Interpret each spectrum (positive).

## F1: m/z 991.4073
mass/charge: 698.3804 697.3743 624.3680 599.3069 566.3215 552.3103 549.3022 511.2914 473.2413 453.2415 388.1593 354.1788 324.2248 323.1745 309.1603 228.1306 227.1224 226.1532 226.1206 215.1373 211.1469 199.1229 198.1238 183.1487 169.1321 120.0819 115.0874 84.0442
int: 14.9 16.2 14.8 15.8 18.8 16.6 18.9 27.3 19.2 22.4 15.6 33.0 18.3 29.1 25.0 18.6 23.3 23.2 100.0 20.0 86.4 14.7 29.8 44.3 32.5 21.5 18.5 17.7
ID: Low-mass fragments fit 120.0819 C8H10N+, 115.0874 C5H11N2O+, 84.0442 C4H6NO+. Commonly read as 120.0819 (phenylalanine immonium), 84.0442 (glutamate or glutamine fragment), though other structures fit. Formula: undetermined. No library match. tR 313 s.

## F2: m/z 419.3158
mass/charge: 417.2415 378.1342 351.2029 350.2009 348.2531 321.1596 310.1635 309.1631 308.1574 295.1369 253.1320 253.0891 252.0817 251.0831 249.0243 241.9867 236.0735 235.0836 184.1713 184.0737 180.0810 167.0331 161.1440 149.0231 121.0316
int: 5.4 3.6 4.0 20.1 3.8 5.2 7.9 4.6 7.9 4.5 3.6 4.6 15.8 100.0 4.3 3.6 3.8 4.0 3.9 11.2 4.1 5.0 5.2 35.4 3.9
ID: Best ion formula, uncertain: C26H43O4+. Some main peaks are unassigned, so the spectrum may be mixed. tR 579 s.

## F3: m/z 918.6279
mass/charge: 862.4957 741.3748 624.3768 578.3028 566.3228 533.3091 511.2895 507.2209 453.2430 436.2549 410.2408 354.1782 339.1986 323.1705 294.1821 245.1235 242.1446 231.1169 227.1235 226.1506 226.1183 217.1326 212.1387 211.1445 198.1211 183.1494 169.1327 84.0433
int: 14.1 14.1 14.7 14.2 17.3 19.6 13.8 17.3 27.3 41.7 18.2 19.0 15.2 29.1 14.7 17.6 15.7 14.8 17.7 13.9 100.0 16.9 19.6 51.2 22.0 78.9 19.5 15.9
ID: Formula: undetermined. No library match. tR 319 s.

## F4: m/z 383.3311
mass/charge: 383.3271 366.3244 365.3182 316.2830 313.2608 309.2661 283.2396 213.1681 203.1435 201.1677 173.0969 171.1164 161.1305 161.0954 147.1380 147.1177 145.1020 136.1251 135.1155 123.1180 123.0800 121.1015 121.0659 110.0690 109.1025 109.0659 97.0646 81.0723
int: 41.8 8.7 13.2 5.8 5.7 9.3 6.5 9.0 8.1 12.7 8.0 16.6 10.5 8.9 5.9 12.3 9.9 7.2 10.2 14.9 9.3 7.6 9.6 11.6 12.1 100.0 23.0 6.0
assignment: - - - - - - - - [C14H19O+] - [C12H13O+] [C13H15+] - - - [C11H15+] [C11H13+] - - [C9H15+] [C8H11O+] [C9H13+] [C8H9O+] - [C8H13+] [C7H9O+] [C6H9O+] -
ID: Best ion formula, uncertain: C27H43O+. Class: Steroids and steroid derivatives. (p = 0.80). tR 585 s.
Structure candidates, most likely first: CC(C)CCCC(C)C1CCC2C3=CCC4=CC(=O)CCC4(C)C3CCC21C as [M+H]+ (0.08); CCC(C)C=CC(C)C1CCC2C3CCC4=CC(=O)CCC4(C)C3CCC12C as [M+H]+ (0.05); CC(=CCCC(C)C)C1CCC2C3CCC4=CC(=O)CCC4(C)C3CCC12C as [M+H]+ (0.05); CC(C)CCCC(C)C1=CCC2C3CCC4=CC(=O)CCC4(C)C3CCC12C as [M+H]+ (0.05); CC(C)CCCC(C)C1(O)CCC2C3CCC4=CC(=O)CCC4(C)C3CCC21C as [M+H-H2O]+ (0.03); other (0.74)

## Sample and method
Organism: Homo sapiens
MS platform: maXis
Sample: material: breast milk; method: positive ESI, C18 RP-UPLC, maXis Impact, 10 uL injection; extract: methanol-water (4:1); clinical group: healthy
Keywords: breast milk, GNPS, SEED CMI
